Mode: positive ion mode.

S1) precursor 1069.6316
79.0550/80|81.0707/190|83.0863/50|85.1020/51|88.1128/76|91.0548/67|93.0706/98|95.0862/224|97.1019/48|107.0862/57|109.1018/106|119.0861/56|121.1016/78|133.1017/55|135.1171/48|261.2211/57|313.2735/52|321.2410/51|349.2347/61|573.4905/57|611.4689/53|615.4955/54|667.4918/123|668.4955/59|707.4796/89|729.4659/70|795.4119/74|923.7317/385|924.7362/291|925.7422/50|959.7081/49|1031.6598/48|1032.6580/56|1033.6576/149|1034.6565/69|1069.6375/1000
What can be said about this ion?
Losses from the precursor: HCl to 1033.6576. Small ions: 133.1017 C10H13+, 121.1016 C9H13+, 119.0861 C9H11+, 109.1018 C8H13+, 107.0862 C8H11+, 97.1019 C7H13+, 95.0862 C7H11+, 93.0706 C7H9+, 91.0548 C7H7+, 88.1128 C5H14N+, 85.1020 C6H13+, 83.0863 C6H11+, 81.0707 C6H9+, 79.0550 C6H7+. Often a marker: 91.0548 (benzyl or tropylium); isomers are possible. tR 874 s.

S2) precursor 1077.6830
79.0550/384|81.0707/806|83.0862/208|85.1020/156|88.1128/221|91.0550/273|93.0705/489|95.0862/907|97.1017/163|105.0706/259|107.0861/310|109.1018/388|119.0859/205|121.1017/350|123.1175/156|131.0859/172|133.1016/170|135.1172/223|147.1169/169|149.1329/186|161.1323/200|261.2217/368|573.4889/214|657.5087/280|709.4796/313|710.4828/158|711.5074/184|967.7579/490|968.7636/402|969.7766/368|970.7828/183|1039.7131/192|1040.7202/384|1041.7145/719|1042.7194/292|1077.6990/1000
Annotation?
Losses from the precursor: HCl to 1041.7145. Small ions: 133.1016 C10H13+, 123.1175 C9H15+, 121.1017 C9H13+, 119.0859 C9H11+, 109.1018 C8H13+, 107.0861 C8H11+, 105.0706 C8H9+, 97.1017 C7H13+, 95.0862 C7H11+, 93.0705 C7H9+, 91.0550 C7H7+, 88.1128 C5H14N+, 85.1020 C6H13+, 83.0862 C6H11+, 81.0707 C6H9+, 79.0550 C6H7+. Often a marker: 91.0550 (benzyl or tropylium); isomers are possible. tR 874 s.

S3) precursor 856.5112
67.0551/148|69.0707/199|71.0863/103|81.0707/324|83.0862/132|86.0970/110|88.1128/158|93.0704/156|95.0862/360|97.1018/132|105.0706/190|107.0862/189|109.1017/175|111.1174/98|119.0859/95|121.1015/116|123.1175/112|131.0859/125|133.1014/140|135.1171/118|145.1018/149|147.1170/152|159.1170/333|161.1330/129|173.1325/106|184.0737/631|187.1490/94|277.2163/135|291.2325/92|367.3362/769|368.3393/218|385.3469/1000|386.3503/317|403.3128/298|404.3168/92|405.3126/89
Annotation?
Small ions: 145.1018 C11H13+, 123.1175 C9H15+, 121.1015 C9H13+, 119.0859 C9H11+, 111.1174 C8H15+, 109.1017 C8H13+, 107.0862 C8H11+, 105.0706 C8H9+, 97.1018 C7H13+, 95.0862 C7H11+, 93.0704 C7H9+, 88.1128 C5H14N+, 86.0970 C5H12N+, 83.0862 C6H11+, 81.0707 C6H9+, 71.0863 C5H11+, 69.0707 C5H9+, 67.0551 C5H7+. tR 875 s.

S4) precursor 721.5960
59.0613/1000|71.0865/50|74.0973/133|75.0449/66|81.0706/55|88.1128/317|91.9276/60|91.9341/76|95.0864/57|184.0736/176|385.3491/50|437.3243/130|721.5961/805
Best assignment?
The ion is C42H82NaO7+. This ion alone may not settle the call. Some main peaks are unassigned, so the spectrum may be mixed. tR 877 s.

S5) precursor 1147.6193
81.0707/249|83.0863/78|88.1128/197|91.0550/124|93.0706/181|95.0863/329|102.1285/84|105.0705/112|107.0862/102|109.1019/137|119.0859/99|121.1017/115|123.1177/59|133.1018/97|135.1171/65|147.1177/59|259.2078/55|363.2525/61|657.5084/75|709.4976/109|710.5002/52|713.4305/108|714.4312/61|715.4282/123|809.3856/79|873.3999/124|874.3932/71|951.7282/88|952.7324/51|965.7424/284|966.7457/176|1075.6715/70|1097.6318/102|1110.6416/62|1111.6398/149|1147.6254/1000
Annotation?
Small ions: 147.1177 C11H15+, 133.1018 C10H13+, 123.1177 C9H15+, 121.1017 C9H13+, 119.0859 C9H11+, 109.1019 C8H13+, 107.0862 C8H11+, 105.0705 C8H9+, 102.1285 C6H16N+, 95.0863 C7H11+, 93.0706 C7H9+, 91.0550 C7H7+, 88.1128 C5H14N+, 83.0863 C6H11+, 81.0707 C6H9+. Often a marker: 91.0550 (benzyl or tropylium); isomers are possible. tR 877 s.

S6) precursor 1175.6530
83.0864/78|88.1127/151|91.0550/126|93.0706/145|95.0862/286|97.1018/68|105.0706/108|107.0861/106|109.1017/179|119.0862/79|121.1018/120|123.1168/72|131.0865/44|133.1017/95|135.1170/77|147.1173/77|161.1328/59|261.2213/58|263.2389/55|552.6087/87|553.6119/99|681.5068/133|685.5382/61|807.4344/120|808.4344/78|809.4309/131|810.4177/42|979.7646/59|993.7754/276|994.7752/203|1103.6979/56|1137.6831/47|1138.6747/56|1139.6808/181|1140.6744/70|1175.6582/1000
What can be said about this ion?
Losses from the precursor: HCl to 1139.6808. Small ions: 133.1017 C10H13+, 131.0865 C10H11+, 121.1018 C9H13+, 119.0862 C9H11+, 109.1017 C8H13+, 107.0861 C8H11+, 105.0706 C8H9+, 97.1018 C7H13+, 95.0862 C7H11+, 93.0706 C7H9+, 91.0550 C7H7+, 88.1127 C5H14N+, 83.0864 C6H11+. Often a marker: 91.0550 (benzyl or tropylium); isomers are possible. tR 878 s.

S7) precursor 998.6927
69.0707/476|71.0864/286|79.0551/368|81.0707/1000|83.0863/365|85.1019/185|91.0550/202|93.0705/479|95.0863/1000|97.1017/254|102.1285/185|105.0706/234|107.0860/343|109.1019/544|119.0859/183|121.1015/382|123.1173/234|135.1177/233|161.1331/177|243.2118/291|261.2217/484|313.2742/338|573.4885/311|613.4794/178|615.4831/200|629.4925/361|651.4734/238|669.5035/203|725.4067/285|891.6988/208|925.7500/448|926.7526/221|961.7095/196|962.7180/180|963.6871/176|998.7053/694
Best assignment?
Losses from the precursor: HCl to 962.7180. Small ions: 161.1331 C12H17+, 135.1177 C10H15+, 123.1173 C9H15+, 121.1015 C9H13+, 119.0859 C9H11+, 109.1019 C8H13+, 107.0860 C8H11+, 105.0706 C8H9+, 102.1285 C6H16N+, 97.1017 C7H13+, 95.0863 C7H11+, 93.0705 C7H9+, 91.0550 C7H7+, 85.1019 C6H13+, 83.0863 C6H11+, 81.0707 C6H9+, 79.0551 C6H7+, 71.0864 C5H11+, 69.0707 C5H9+. Often a marker: 91.0550 (benzyl or tropylium); isomers are possible. tR 879 s.

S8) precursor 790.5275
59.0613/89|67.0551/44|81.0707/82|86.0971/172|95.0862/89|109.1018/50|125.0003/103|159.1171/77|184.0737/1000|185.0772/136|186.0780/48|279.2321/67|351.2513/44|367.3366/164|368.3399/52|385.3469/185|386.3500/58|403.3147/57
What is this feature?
Tentative composition C41H77NO11P+. tR 879 s.
Possible structures for C41H77NO11P [M+H]+ (probability): CCCCCCCCCCCCCCC(=O)OCC(COP(=O)(O)OCC[N+](C)(C)C)OC(=O)CC=CCC1C(O)CC(O)C1C=CC(O)CCCCC 0.10; CCCCCCCCCCCCCCC(=O)OC(COC(=O)CC=CCC1C(O)CC(O)C1C=CC(O)CCCCC)COP(=O)(O)OCC[N+](C)(C)C 0.08; CCCCCCCCCCCCCCCC(=O)OCC(COP(=O)(O)OCC[N+](C)(C)C)OC(=O)CCCCCCCC(C=CC=O)OC1CCCCO1 0.05; not listed 0.77
Annotated peaks: 67.0551 C5H7+; 81.0707 C6H9+; 86.0971 C5H12N+; 95.0862 C7H11+; 109.1018 C8H13+; 125.0003 C2H6O4P+; 159.1171 C12H15+; 184.0737 C5H15NO4P+; 279.2321 C18H31O2+; 367.3366 C27H43+; 385.3469 C27H45O+

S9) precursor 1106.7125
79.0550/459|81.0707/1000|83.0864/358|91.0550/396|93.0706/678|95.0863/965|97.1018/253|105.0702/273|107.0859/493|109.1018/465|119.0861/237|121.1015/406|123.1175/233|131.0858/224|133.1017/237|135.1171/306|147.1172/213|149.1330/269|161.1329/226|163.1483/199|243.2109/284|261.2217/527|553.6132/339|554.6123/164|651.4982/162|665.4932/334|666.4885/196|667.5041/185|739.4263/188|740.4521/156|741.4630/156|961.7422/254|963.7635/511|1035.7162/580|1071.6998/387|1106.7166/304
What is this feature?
Small ions: 149.1330 C11H17+, 133.1017 C10H13+, 123.1175 C9H15+, 121.1015 C9H13+, 119.0861 C9H11+, 109.1018 C8H13+, 107.0859 C8H11+, 105.0702 C8H9+, 97.1018 C7H13+, 95.0863 C7H11+, 93.0706 C7H9+, 91.0550 C7H7+, 83.0864 C6H11+, 81.0707 C6H9+, 79.0550 C6H7+. Often a marker: 91.0550 (benzyl or tropylium); isomers are possible. tR 879 s.

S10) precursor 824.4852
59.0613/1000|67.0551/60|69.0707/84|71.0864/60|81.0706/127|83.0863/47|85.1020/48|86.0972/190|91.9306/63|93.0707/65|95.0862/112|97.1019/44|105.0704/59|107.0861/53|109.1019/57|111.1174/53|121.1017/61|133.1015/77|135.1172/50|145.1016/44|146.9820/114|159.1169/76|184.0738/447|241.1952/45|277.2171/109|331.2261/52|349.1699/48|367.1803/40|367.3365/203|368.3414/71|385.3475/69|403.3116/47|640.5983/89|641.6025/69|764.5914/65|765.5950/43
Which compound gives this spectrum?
Small ions: 121.1017 C9H13+, 111.1174 C8H15+, 109.1019 C8H13+, 107.0861 C8H11+, 105.0704 C8H9+, 95.0862 C7H11+, 93.0707 C7H9+, 86.0972 C5H12N+, 81.0706 C6H9+, 71.0864 C5H11+, 69.0707 C5H9+, 67.0551 C5H7+, 59.0613 C2H7N2+. tR 879 s.

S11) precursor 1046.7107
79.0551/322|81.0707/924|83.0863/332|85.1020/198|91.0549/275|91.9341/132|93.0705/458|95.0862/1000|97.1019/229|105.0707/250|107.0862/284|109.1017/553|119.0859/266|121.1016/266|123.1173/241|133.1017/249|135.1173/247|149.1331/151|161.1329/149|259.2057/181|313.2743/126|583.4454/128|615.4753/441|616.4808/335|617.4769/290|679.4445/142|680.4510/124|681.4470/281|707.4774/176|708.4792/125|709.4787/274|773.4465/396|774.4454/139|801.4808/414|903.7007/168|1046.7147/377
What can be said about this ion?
Small ions: 149.1331 C11H17+, 135.1173 C10H15+, 133.1017 C10H13+, 123.1173 C9H15+, 121.1016 C9H13+, 119.0859 C9H11+, 109.1017 C8H13+, 107.0862 C8H11+, 105.0707 C8H9+, 97.1019 C7H13+, 95.0862 C7H11+, 93.0705 C7H9+, 91.0549 C7H7+, 85.1020 C6H13+, 83.0863 C6H11+, 81.0707 C6H9+, 79.0551 C6H7+. Often a marker: 91.0549 (benzyl or tropylium); isomers are possible. tR 880 s.

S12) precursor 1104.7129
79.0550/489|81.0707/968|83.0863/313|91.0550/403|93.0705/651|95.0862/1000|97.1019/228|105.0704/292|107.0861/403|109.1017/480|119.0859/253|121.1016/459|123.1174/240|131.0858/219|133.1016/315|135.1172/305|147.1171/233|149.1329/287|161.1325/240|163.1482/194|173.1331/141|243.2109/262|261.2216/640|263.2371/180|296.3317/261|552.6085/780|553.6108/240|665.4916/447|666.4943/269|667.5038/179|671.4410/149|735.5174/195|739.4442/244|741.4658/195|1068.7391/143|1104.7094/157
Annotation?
Losses from the precursor: HCl to 1068.7391. Small ions: 133.1016 C10H13+, 123.1174 C9H15+, 121.1016 C9H13+, 119.0859 C9H11+, 109.1017 C8H13+, 107.0861 C8H11+, 105.0704 C8H9+, 97.1019 C7H13+, 95.0862 C7H11+, 93.0705 C7H9+, 91.0550 C7H7+, 83.0863 C6H11+, 81.0707 C6H9+, 79.0550 C6H7+. Often a marker: 91.0550 (benzyl or tropylium); isomers are possible. tR 881 s.

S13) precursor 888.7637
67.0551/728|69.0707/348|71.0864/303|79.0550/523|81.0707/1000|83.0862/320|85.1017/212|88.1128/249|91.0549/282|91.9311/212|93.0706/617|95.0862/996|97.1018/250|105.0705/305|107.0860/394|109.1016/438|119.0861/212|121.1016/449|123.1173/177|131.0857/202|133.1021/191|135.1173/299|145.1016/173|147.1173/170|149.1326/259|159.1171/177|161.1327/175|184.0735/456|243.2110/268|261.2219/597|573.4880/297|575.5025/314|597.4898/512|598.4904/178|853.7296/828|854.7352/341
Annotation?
Losses from the precursor: H2O + NH3 to 853.7296. Small ions: 135.1173 C10H15+, 133.1021 C10H13+, 123.1173 C9H15+, 121.1016 C9H13+, 119.0861 C9H11+, 109.1016 C8H13+, 107.0860 C8H11+, 105.0705 C8H9+, 97.1018 C7H13+, 95.0862 C7H11+, 93.0706 C7H9+, 91.0549 C7H7+, 88.1128 C5H14N+, 85.1017 C6H13+, 83.0862 C6H11+, 81.0707 C6H9+, 79.0550 C6H7+, 71.0864 C5H11+, 69.0707 C5H9+, 67.0551 C5H7+. Often a marker: 91.0549 (benzyl or tropylium); isomers are possible. tR 881 s.

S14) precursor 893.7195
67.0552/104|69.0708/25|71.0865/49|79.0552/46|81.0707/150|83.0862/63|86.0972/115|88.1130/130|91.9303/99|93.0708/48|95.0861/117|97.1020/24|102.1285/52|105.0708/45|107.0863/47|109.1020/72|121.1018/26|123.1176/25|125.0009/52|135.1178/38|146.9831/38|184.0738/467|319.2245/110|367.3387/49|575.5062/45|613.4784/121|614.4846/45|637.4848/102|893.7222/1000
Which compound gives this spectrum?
Small ions: 135.1178 C10H15+, 123.1176 C9H15+, 121.1018 C9H13+, 109.1020 C8H13+, 107.0863 C8H11+, 105.0708 C8H9+, 102.1285 C6H16N+, 97.1020 C7H13+, 95.0861 C7H11+, 93.0708 C7H9+, 88.1130 C5H14N+, 86.0972 C5H12N+, 83.0862 C6H11+, 81.0707 C6H9+, 79.0552 C6H7+, 71.0865 C5H11+, 69.0708 C5H9+, 67.0552 C5H7+. tR 881 s.

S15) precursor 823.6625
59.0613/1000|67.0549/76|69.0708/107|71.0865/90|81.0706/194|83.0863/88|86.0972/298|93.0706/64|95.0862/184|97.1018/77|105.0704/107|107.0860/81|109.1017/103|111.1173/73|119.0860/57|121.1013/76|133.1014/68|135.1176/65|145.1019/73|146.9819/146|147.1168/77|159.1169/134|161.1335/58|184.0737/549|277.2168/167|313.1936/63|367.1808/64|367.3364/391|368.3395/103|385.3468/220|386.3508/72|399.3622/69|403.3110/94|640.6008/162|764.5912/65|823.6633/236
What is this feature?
Tentative composition C46H93N2NaO6P+. tR 882 s.
Annotated peaks: 59.0613 C2H7N2+; 67.0549 C5H7+; 69.0708 C5H9+; 71.0865 C5H11+; 81.0706 C6H9+; 83.0863 C6H11+; 86.0972 C5H12N+; 93.0706 C7H9+; 95.0862 C7H11+; 97.1018 C7H13+; 105.0704 C8H9+; 107.0860 C8H11+; 109.1017 C8H13+; 111.1173 C8H15+; 119.0860 C9H11+; 121.1013 C9H13+; 133.1014 C10H13+; 135.1176 C10H15+; 145.1019 C11H13+; 147.1168 C11H15+; 159.1169 C12H15+; 161.1335 C12H17+; 764.5912 C43H84NNaO6P+ (C3H9N lost); 823.6633 C46H93N2NaO6P+ (precursor)

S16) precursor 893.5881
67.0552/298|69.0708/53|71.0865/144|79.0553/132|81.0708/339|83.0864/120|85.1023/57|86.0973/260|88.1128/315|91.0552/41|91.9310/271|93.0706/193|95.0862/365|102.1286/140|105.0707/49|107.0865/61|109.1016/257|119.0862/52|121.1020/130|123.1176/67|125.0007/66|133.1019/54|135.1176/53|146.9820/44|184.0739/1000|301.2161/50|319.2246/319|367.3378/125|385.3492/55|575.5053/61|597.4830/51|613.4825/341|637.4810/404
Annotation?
Small ions: 135.1176 C10H15+, 133.1019 C10H13+, 123.1176 C9H15+, 121.1020 C9H13+, 119.0862 C9H11+, 109.1016 C8H13+, 107.0865 C8H11+, 102.1286 C6H16N+, 95.0862 C7H11+, 93.0706 C7H9+, 88.1128 C5H14N+, 86.0973 C5H12N+, 85.1023 C6H13+, 83.0864 C6H11+, 81.0708 C6H9+, 79.0553 C6H7+, 71.0865 C5H11+, 69.0708 C5H9+, 67.0552 C5H7+. tR 882 s.

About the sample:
Source: Homo sapiens
MS platform: Q-Exactive
Preparation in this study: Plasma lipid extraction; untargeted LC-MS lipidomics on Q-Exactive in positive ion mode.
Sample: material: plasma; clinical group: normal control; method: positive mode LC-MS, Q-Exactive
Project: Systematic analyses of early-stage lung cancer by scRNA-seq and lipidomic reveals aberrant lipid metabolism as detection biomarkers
